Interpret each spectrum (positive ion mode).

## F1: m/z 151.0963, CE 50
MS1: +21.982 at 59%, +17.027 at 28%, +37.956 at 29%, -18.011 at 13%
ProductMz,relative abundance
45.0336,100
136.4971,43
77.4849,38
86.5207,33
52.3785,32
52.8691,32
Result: Ion formula C6H15O4+; adduct and structure open. A better scan would help confirm this. Much of the strong signal is not assigned to this ion. Retention 664 s.

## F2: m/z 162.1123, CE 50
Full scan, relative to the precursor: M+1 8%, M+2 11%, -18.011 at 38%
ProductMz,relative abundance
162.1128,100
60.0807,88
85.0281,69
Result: Ion formula C7H16NO3+; adduct and structure open. A better scan would help confirm this. Retention 664 s.
Peaks:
- 162.1128 C7H16NO3+ precursor
- 85.0281 C4H5O2+ (C3H11NO lost)
- 60.0807 C3H10N+

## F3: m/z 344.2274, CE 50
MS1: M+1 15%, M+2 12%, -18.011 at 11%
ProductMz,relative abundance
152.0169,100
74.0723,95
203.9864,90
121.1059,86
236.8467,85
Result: Best ion formula, uncertain: C14H34NO8+. A better scan would help confirm this. Much of the strong signal is not assigned to this ion. Retention 664 s.

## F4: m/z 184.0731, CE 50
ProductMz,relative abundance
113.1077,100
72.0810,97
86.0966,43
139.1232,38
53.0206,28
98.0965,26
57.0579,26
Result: Best ion formula, uncertain: C5H15NO4P+. Much of the strong signal is not assigned to this ion. The spectrum may be mixed. Retention 664 s.

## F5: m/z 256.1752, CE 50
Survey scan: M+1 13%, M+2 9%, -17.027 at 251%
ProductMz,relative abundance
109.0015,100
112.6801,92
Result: Ion formula C10H26NO6+; adduct and structure open. Another ion of the same compound would help confirm this. Retention 664 s.

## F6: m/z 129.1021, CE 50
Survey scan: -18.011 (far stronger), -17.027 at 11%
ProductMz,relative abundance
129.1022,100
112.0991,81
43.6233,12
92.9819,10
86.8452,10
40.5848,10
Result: Ion formula C6H13N2O+; adduct and structure open. A better scan would help confirm this. Retention 664 s.
Structure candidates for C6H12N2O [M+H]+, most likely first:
- 1-oxido-4-aza-1-azoniabicyclo[2.2.2]octane, [O-][N+]12CCN(CC1)CC2, p=32%
- something else, p=68%

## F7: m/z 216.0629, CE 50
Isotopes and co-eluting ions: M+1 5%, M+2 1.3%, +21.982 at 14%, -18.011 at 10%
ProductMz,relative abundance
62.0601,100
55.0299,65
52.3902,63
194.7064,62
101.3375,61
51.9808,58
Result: Best ion formula, uncertain: C5H15NO6P+. A better scan would help confirm this. Much of the strong signal is not assigned to this ion. Retention 664 s.

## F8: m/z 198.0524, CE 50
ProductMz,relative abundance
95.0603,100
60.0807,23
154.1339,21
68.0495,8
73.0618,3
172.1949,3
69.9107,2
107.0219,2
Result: Best ion formula, uncertain: C5H13NO5P+. Another ion of the same compound would help confirm this. Much of the strong signal is not assigned to this ion. The spectrum may be mixed. Retention 664 s.

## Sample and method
Organism or sample type: Homo sapiens (uninfected)
MS platform: Thermo Orbitrap Exploris 240
Run details: material: red blood cells; health: uninfected; time: 8 h; treatment: vehicle (DMSO); chromatography: HILIC; Atlantis Premier BEH Z-HILIC (100 x 2.1mm, 1.7um)
Dataset: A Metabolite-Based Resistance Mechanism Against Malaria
